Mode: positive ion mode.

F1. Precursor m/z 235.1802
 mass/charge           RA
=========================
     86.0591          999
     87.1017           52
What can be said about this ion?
Ion formula probably C14H23N2O+. (p = 0.52). Retention 1008 s. CE 35.
Peak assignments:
m/z 86.0591 C4H8NO+

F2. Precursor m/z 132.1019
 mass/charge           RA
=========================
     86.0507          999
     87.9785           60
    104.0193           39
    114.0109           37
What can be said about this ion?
Ion formula probably C6H14NO2+. Some main peaks are unassigned, so the spectrum may be mixed. Retention 1011 s. CE 35.

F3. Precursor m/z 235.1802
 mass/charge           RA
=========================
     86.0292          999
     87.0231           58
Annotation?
Ion formula probably C14H23N2O+. Some main peaks are unassigned, so the spectrum may be mixed. Retention 1012 s. CE 35.

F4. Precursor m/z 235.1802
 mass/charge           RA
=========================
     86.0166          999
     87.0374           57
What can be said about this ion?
Ion formula probably C14H23N2O+. (p = 0.67). Retention 1013 s. CE 35.

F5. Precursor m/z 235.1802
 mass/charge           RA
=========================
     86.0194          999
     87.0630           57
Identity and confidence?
Ion formula probably C14H23N2O+. Some main peaks are unassigned, so the spectrum may be mixed. Retention 1019 s. CE 35.

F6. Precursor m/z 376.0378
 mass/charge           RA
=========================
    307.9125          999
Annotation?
Ion formula probably C15H17Cl3N3O2+. A better scan would help confirm this. Some main peaks are unassigned, so the spectrum may be mixed. Retention 1019 s. CE 35.

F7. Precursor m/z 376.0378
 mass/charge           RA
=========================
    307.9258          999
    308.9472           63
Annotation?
Ion formula probably C15H17Cl3N3O2+. A better scan would help confirm this. Some main peaks are unassigned, so the spectrum may be mixed. Retention 1021 s. CE 35.

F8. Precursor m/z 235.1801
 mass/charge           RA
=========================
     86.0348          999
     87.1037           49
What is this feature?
Ion formula probably C14H23N2O+. Some main peaks are unassigned, so the spectrum may be mixed. Retention 1022 s. CE 35.

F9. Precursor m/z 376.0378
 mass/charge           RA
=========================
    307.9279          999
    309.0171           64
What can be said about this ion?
Ion formula probably C15H17Cl3N3O2+. A better scan would help confirm this. Some main peaks are unassigned, so the spectrum may be mixed. Retention 1022 s. CE 35.

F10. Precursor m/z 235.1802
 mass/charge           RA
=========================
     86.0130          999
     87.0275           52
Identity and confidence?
Ion formula probably C14H23N2O+. Some main peaks are unassigned, so the spectrum may be mixed. Retention 1024 s. CE 35.

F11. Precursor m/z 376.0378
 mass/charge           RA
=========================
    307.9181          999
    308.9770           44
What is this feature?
Ion formula probably C15H17Cl3N3O2+. A better scan would help confirm this. Some main peaks are unassigned, so the spectrum may be mixed. Retention 1024 s. CE 35.

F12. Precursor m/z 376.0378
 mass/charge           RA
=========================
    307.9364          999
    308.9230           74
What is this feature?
Ion formula probably C15H17Cl3N3O2+. A better scan would help confirm this. Some main peaks are unassigned, so the spectrum may be mixed. Retention 1026 s. CE 35.

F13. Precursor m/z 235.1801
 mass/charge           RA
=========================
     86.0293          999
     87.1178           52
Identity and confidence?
Ion formula probably C14H23N2O+. Some main peaks are unassigned, so the spectrum may be mixed. Retention 1027 s. CE 35.

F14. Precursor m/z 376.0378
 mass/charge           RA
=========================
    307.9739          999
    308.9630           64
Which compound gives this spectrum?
[M+H]+ of C15H16Cl3N3O2; best candidate, uncertain: Prochloraz, CCCN(CCOc1c(Cl)cc(Cl)cc1Cl)C(=O)n1ccnc1. A better scan would help confirm this. (p = 0.69). Retention 1027 s. CE 35.
Chance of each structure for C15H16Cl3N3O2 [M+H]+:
Prochloraz, CCCN(CCOc1c(Cl)cc(Cl)cc1Cl)C(=O)n1ccnc1 0.69
something else 0.31
Peak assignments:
m/z 307.9739 C10H9Cl3N3O2+

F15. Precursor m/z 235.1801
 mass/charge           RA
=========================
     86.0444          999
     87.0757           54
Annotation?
Ion formula probably C14H23N2O+. Some main peaks are unassigned, so the spectrum may be mixed. Retention 1029 s. CE 35.

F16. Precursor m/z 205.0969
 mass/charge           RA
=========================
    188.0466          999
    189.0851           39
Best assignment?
Ion formula probably C11H13N2O2+. A better scan would help confirm this. Some main peaks are unassigned, so the spectrum may be mixed. Retention 1029 s. CE 35.

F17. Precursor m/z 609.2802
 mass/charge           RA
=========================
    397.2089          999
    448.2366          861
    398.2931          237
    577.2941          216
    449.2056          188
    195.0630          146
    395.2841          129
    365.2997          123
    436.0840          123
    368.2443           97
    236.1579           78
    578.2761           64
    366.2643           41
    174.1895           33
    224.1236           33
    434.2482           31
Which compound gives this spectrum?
[M+H]+ of C33H40N2O9; best candidate, uncertain: Reserpine, COC(=O)C1C2CC3c4[nH]c5cc(OC)ccc5c4CCN3CC2CC(OC(=O)c2cc(OC)c(OC)c(OC)c2)C1OC. (p = 0.56). Retention 1029 s. CE 35.
Chance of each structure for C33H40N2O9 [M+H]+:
Reserpine, COC(=O)C1C2CC3c4[nH]c5cc(OC)ccc5c4CCN3CC2CC(OC(=O)c2cc(OC)c(OC)c(OC)c2)C1OC 0.56
Methoserpidine, COC(=O)C1C2CC3c4[nH]c5ccc(OC)cc5c4CCN3CC2CC(OC(=O)c2cc(OC)c(OC)c(OC)c2)C1OC 0.15
something else 0.29
Peak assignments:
m/z 449.2056 C26H29N2O5+
m/z 368.2443 C20H34NO5+
m/z 195.0630 C5H11N2O6+

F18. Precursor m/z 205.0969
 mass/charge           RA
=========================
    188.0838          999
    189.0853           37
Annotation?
Ion formula probably C11H13N2O2+. A better scan would help confirm this. Some main peaks are unassigned, so the spectrum may be mixed. Retention 1030 s. CE 35.

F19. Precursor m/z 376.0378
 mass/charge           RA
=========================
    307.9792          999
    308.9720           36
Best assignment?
Ion formula probably C15H17Cl3N3O2+. A better scan would help confirm this. Retention 1031 s. CE 35.

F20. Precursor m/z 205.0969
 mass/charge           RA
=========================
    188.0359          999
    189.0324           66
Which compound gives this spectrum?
Ion formula probably C11H13N2O2+. A better scan would help confirm this. Some main peaks are unassigned, so the spectrum may be mixed. Retention 1032 s. CE 35.

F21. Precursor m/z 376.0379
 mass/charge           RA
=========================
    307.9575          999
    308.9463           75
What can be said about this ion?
Ion formula probably C15H17Cl3N3O2+. A better scan would help confirm this. Some main peaks are unassigned, so the spectrum may be mixed. Retention 1032 s. CE 35.

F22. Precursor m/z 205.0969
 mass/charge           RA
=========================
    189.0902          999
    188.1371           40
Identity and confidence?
Ion formula probably C11H13N2O2+. A better scan would help confirm this. Some main peaks are unassigned, so the spectrum may be mixed. Retention 1033 s. CE 35.

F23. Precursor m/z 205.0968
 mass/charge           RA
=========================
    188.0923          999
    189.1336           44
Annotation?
Ion formula probably C11H13N2O2+. A better scan would help confirm this. Some main peaks are unassigned, so the spectrum may be mixed. Retention 1033 s. CE 35.

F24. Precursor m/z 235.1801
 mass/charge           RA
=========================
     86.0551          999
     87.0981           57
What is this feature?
Ion formula probably C14H23N2O+. Some main peaks are unassigned, so the spectrum may be mixed. Retention 1033 s. CE 35.

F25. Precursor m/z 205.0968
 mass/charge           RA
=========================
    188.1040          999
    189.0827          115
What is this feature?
Ion formula probably C11H13N2O2+. A better scan would help confirm this. Some main peaks are unassigned, so the spectrum may be mixed. Retention 1034 s. CE 35.

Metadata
Source given for the study: Cucurbita maxima
Acquired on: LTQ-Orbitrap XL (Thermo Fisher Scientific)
Sample metadata: isolate: KDRI2022_SE67_CM0001; treatment: boiled; tissue: fruit
Data set: LC-MS analysis of boiled squash
Accession: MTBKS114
